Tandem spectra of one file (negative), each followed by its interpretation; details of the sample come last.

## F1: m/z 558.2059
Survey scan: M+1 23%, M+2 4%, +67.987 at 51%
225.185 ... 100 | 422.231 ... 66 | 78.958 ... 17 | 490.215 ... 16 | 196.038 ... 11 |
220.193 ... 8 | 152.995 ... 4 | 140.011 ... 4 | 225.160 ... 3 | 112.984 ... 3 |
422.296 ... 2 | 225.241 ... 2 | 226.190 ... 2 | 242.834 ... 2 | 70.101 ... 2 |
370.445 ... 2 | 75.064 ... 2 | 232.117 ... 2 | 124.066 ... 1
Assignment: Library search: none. Ranked ion formulas (unconfirmed): C20H37N3O13P- (78% of fragment height). RT 470 s. Energy setting: 40.

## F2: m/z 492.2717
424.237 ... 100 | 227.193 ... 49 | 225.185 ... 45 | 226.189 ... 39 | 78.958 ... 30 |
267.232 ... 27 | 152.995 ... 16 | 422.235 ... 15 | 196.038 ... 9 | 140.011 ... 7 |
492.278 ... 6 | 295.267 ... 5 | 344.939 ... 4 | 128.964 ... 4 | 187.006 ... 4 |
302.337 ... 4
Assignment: Best ion formula, uncertain: C23H43NO8P-. The spectrum may be mixed. RT 471 s. Energy setting: 40.
Peaks: 267.232 = C17H31O2-; 225.185 = C14H25O2-; 152.995 = C3H6O5P-; 140.011 = C2H7NO4P-; 78.958 = O3P-

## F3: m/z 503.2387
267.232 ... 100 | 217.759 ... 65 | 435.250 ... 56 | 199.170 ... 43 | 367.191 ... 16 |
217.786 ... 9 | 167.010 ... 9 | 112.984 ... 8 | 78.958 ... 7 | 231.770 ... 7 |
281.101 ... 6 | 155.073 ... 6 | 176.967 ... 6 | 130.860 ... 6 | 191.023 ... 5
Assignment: Likely the lipid LPA 18:1 (C21H41O7P, [M-H+HCOONa]-). Another ion of the same compound would help confirm this. The spectrum may be mixed. RT 471 s. Energy setting: 40.
Peaks: 435.250 = C21H40O7P- (CHNaO2 lost); 267.232 = C17H31O2-; 199.170 = C12H23O2-; 112.984 = C2H2NaO4-; 78.958 = O3P-

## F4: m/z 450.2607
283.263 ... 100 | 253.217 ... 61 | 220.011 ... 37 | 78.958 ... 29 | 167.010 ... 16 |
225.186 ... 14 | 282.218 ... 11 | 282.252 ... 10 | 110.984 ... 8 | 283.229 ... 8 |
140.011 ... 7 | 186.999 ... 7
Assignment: Tentatively the lipid LPE 16:1 (C21H42NO7P, [M-H]-). The spectrum may be mixed. RT 472 s. Energy setting: 40.
Peaks: 283.263 = C18H35O2-; 282.218 = C13H33NO3P-; 253.217 = C16H29O2-; 167.010 = C4H8O5P-; 140.011 = C2H7NO4P-; 110.984 = CH4O4P-; 78.958 = O3P-

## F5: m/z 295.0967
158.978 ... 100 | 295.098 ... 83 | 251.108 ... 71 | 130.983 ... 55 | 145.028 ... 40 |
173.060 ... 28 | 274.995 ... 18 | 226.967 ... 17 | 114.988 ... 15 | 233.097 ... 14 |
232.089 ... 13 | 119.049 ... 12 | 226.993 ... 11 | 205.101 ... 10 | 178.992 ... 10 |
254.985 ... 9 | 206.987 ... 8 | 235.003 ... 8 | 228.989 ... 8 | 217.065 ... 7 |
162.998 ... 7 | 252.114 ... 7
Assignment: Best ion formula, uncertain: C18H15O4-. The spectrum may be mixed. RT 472 s. Energy setting: 40.

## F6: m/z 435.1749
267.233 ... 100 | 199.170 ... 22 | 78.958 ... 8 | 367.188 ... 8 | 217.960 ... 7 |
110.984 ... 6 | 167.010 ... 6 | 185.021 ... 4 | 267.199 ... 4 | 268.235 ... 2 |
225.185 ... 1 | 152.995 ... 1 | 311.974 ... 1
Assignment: Best ion formula, uncertain: C17H33NaO9P-. Another ion of the same compound would help confirm this. The spectrum may be mixed. RT 473 s. Energy setting: 40.

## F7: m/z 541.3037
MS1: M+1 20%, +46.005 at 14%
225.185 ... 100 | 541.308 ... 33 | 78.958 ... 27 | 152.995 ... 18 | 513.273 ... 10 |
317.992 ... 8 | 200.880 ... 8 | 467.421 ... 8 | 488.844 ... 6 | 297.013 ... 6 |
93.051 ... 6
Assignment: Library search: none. Ranked ion formulas (unconfirmed): C27H46N2O7P- (65% of fragment height). RT 477 s. Energy setting: 40.

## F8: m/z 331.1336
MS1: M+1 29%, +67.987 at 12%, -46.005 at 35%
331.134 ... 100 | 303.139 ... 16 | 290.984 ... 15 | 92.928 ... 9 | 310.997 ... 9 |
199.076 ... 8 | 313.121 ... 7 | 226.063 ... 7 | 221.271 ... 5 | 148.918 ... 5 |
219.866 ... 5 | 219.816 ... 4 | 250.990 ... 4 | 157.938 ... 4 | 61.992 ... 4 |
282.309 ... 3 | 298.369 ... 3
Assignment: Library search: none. No formula scored well. Mass differences fit H2O to 313.121, CO to 303.139. RT 480 s. Energy setting: 40.

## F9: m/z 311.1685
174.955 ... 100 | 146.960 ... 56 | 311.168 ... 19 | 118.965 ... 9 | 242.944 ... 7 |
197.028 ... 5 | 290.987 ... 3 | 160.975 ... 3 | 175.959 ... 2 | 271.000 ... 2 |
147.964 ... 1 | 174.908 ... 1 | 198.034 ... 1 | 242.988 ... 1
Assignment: Composition C17H27O3S-; not identified further. This scan alone may not settle the call. Much of the strong signal is not assigned to this ion. The spectrum may be mixed. RT 481 s. Energy setting: 40.

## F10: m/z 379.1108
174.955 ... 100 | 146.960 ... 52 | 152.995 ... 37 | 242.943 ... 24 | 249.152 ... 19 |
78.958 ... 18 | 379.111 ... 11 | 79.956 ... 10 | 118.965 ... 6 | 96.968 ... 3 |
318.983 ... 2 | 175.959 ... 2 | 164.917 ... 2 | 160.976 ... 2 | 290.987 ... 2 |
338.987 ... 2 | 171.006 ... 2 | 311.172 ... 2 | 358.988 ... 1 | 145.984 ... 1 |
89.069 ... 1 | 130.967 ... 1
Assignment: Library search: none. Ranked ion formulas (unconfirmed): C10H24N2O11P- (63% of fragment height). The spectrum may be mixed. RT 481 s. Energy setting: 40.

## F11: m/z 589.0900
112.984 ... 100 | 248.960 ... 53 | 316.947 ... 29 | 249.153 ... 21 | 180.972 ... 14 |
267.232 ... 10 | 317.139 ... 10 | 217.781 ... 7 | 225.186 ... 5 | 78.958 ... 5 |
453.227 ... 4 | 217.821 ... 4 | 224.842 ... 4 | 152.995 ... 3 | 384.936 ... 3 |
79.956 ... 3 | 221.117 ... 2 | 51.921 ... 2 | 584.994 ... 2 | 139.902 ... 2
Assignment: Reads as inorganic or metal-containing ion. The spectrum may be mixed. RT 481 s. Energy setting: 40.

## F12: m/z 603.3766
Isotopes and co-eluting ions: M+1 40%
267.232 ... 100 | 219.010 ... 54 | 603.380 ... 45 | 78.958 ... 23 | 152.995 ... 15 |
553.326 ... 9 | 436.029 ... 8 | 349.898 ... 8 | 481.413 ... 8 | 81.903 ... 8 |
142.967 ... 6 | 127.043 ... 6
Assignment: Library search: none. Ranked ion formulas (unconfirmed): C30H56N2O8P- (76% of fragment height). RT 483 s. Energy setting: 40.

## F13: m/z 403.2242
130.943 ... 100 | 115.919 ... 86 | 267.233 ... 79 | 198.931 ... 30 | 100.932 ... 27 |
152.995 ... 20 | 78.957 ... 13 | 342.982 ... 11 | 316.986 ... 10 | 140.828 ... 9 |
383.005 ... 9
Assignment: Best ion formula, uncertain: C20H36O6P-. Much of the strong signal is not assigned to this ion. The spectrum may be mixed. RT 483 s. Energy setting: 40.

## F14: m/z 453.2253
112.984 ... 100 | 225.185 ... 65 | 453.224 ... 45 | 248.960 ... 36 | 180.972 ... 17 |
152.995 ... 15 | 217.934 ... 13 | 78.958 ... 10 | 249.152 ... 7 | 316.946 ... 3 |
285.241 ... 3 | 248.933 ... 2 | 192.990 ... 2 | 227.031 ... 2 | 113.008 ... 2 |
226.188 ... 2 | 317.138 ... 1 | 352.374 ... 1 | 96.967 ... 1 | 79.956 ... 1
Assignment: Composition C20H38O9P-; not identified further. The spectrum may be mixed. RT 487 s. Energy setting: 40.

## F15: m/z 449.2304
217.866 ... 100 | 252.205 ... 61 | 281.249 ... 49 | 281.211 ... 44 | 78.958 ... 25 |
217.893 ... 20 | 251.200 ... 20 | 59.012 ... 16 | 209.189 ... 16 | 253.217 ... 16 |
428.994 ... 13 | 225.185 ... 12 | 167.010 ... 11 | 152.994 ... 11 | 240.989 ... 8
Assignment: Best ion formula, uncertain: C21H38O8P-. Another ion of the same compound would help confirm this. The spectrum may be mixed. RT 488 s. Energy setting: 40.
Peaks: 281.249 = C18H33O2-; 281.211 = C17H29O3-; 253.217 = C16H29O2-; 251.200 = C16H27O2-; 225.185 = C14H25O2-; 209.189 = C14H25O-; 167.010 = C4H8O5P-; 152.994 = C3H6O5P-; 78.958 = O3P-; 59.012 = C2H3O2-

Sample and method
Organism: Edwardsiella tarda
Mass spectrometer: Agilent 6470A
Material: Bacterial cells
Medium: M9 minimal medium
Strain: ATCC 15947
Time: 5 h
Treatment: control (no arginine)
Run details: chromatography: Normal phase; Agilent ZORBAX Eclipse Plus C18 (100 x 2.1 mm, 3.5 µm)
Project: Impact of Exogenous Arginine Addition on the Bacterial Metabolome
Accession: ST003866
